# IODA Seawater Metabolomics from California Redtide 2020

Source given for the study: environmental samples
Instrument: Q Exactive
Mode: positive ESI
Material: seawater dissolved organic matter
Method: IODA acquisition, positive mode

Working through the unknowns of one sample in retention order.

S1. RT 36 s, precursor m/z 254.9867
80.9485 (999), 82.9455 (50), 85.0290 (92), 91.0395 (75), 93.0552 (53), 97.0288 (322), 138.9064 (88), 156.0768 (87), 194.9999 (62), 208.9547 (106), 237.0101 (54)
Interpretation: Likely inorganic or metal-containing ion. This scan alone may not settle the call.

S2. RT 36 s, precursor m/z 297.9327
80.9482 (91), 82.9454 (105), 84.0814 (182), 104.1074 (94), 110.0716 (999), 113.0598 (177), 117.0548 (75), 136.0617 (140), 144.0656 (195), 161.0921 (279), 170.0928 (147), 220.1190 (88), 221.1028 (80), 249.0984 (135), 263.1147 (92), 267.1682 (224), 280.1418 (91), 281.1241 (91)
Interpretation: Unassigned.

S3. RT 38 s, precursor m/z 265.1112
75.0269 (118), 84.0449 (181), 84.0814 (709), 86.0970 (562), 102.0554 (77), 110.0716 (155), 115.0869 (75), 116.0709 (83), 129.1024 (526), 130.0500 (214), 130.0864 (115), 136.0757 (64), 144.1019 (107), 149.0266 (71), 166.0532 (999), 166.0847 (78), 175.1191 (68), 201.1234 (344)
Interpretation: Candidate ion formulas, none certain: C12H17N4OS+ (score 0.13, explains 52%). Fragments with one fitting formula: 136.0757 C8H10NO+, 110.0716 C5H8N3+, 86.0970 C5H12N+, 84.0814 C5H10N+, 84.0449 C4H6NO+.

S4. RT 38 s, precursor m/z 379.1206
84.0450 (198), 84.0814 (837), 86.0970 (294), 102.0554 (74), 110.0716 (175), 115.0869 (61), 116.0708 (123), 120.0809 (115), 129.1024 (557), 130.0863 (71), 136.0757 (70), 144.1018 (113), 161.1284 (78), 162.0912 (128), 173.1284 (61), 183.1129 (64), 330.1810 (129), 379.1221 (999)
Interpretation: Candidate ion formulas, none certain: C22H20ClN2O2+ (score 0.47, explains 77%); C11H19N6O9+ (score 0.10, explains 83%). Fragments with one fitting formula: 173.1284 C8H17N2O2+, 161.1284 C7H17N2O2+, 144.1018 C7H14NO2+, 136.0757 C8H10NO+, 130.0863 C6H12NO2+, 129.1024 C6H13N2O+, 120.0809 C8H10N+, 116.0708 C5H10NO2+, 115.0869 C5H11N2O+, 110.0716 C5H8N3+, 102.0554 C4H8NO2+, 86.0970 C5H12N+, 84.0814 C5H10N+.

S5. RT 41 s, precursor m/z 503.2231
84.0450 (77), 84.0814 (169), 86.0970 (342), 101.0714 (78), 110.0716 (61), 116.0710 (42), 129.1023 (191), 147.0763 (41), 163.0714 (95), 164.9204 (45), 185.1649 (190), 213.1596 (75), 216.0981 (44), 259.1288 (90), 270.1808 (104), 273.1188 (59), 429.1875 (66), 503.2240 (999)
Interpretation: Fragments with one fitting formula: 147.0763 C5H11N2O3+, 129.1023 C6H13N2O+, 116.0710 C5H10NO2+, 110.0716 C5H8N3+, 101.0714 C4H9N2O+, 86.0970 C5H12N+, 84.0814 C5H10N+.

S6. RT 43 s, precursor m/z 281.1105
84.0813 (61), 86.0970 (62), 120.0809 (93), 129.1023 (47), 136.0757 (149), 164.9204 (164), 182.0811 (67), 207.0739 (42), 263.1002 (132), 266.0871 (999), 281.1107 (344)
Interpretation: Best ion formula, uncertain: C11H18N2NaO5+.
Possible structures for C11H18N2O5 [M+Na]+ (probability): COC1=C(N)CC(O)(CO)CC1=NC=C(O)CO (in silico), p=0.16; other, p=0.84
Assigned peaks: m/z 281.1107 C11H18N2NaO5+ precursor; m/z 266.0871 C10H15N2NaO5+•; m/z 263.1002 C11H16N2NaO4+ loss of H2O; m/z 207.0739 C8H12N2NaO3+ loss of C3H6O2; m/z 182.0811 C9H12NO3+ loss of C2H6NNaO2; m/z 136.0757 C8H10NO+; m/z 129.1023 C6H13N2O+; m/z 120.0809 C8H10N+; m/z 86.0970 C5H12N+; m/z 84.0813 C5H10N+

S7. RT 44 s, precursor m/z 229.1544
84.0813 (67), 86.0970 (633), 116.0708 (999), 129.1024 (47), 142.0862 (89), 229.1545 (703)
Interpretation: [M+H]+ of C11H20N2O3; a weak lead is H-Ile-Pro-OH, CCC(C)C(N)C(=O)N1CCCC1C(=O)O or something close to it. Class: Carboxylic acids and derivatives.
Possible structures for C11H20N2O3 [M+H]+ (probability): H-Ile-Pro-OH, CCC(C)C(N)C(=O)N1CCCC1C(=O)O, p=0.18; Leucylproline, CC(C)CC(N)C(=O)N1CCCC1C(=O)O, p=0.14; other, p=0.68
Assigned peaks: m/z 229.1545 C11H21N2O3+ precursor; m/z 142.0862 C7H12NO2+ loss of C4H9NO; m/z 129.1024 C6H13N2O+; m/z 116.0708 C5H10NO2+; m/z 86.0970 C5H12N+; m/z 84.0813 C5H10N+

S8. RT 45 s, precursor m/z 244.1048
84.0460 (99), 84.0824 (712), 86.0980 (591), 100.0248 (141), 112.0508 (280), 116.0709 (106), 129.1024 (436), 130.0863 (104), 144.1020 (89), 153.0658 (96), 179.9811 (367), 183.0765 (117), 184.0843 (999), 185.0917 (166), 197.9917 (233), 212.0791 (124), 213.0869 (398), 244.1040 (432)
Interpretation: Precursor loses CH4O to 212.0791, C2H4O2 to 184.0843. Fragments with one fitting formula: 153.0658 C7H9N2O2+, 129.1024 C6H13N2O+, 116.0709 C5H10NO2+, 112.0508 C4H6N3O+.

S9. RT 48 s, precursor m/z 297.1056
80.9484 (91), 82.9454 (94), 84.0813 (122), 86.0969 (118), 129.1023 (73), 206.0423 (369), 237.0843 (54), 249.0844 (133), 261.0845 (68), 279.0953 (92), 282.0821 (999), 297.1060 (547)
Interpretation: Best ion formula, uncertain: C11H18N2NaO6+. Another ion of the same compound would help confirm this.
Assigned peaks: m/z 297.1060 C11H18N2NaO6+ precursor; m/z 282.0821 C10H15N2NaO6+•; m/z 279.0953 C11H16N2NaO5+ loss of H2O; m/z 249.0844 C10H14N2NaO4+ loss of CH4O2; m/z 237.0843 C9H14N2NaO4+ loss of C2H4O2; m/z 206.0423 C8H9NNaO4+ loss of C3H9NO2; m/z 129.1023 C6H13N2O+; m/z 86.0969 C5H12N+; m/z 84.0813 C5H10N+

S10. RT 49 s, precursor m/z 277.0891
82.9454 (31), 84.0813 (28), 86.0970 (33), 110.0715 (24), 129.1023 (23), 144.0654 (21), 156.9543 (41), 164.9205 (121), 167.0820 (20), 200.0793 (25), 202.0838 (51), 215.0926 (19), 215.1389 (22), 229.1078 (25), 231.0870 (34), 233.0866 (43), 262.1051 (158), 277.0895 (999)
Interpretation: Fragments with one fitting formula: 144.0654 C6H10NO3+, 129.1023 C6H13N2O+, 110.0715 C5H8N3+.

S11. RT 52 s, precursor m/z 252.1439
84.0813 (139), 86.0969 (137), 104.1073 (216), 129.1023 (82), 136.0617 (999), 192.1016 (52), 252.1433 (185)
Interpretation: Best ion formula, uncertain: C10H22NO6+. This scan alone may not settle the call.

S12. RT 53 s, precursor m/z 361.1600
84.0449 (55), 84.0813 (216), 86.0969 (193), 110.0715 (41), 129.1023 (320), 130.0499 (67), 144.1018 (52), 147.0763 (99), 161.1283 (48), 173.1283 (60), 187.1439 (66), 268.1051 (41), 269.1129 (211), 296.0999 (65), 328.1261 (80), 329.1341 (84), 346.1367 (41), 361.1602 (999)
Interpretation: Ion C15H25N2O8+, likely [M+H]+ of C15H24N2O8; structure open.
Assigned peaks: m/z 361.1602 C15H25N2O8+ precursor; m/z 346.1367 C14H22N2O8+•; m/z 329.1341 C14H21N2O7+ loss of CH4O; m/z 328.1261 C14H20N2O7+•; m/z 296.0999 C13H16N2O6+•; m/z 269.1129 C12H17N2O5+ loss of C3H8O3; m/z 268.1051 C12H16N2O5+•; m/z 187.1439 C9H19N2O2+; m/z 173.1283 C8H17N2O2+; m/z 161.1283 C7H17N2O2+; m/z 147.0763 C5H11N2O3+; m/z 144.1018 C7H14NO2+; m/z 130.0499 C5H8NO3+; m/z 129.1023 C6H13N2O+; m/z 86.0969 C5H12N+; m/z 84.0813 C5H10N+; m/z 84.0449 C4H6NO+

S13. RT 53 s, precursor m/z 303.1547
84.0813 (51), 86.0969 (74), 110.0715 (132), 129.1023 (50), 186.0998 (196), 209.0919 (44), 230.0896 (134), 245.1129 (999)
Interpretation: Best ion formula, uncertain: C13H23N2O6+.
Possible structures for C13H22N2O6 [M+H]+ (probability): Palythinol, COC1=C(NCC(=O)O)CC(O)(CO)CC1=NC(C)CO, p=0.45; other, p=0.55
Assigned peaks: m/z 245.1129 C10H17N2O5+ loss of C3H6O; m/z 230.0896 C9H14N2O5+•; m/z 209.0919 C10H13N2O3+ loss of C3H10O3; m/z 129.1023 C6H13N2O+; m/z 86.0969 C5H12N+; m/z 84.0813 C5H10N+

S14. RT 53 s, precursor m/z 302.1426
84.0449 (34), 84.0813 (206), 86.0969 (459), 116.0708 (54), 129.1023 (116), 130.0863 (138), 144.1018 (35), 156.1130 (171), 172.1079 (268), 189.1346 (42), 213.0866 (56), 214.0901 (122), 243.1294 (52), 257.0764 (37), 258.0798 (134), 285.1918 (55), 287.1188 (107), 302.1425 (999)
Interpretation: Ion C13H21N2O6+, likely [M+H]+ of C13H20N2O6; structure open. Class: Carboxylic acids and derivatives. What was isolated is the M+1 isotope of that ion.

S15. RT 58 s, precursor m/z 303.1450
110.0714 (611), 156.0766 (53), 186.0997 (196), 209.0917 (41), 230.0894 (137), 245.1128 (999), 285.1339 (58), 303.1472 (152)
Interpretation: Ion C15H19N4O3+, likely [M+H]+ of C15H18N4O3; structure open. Some main peaks are unassigned, so the spectrum may be mixed.
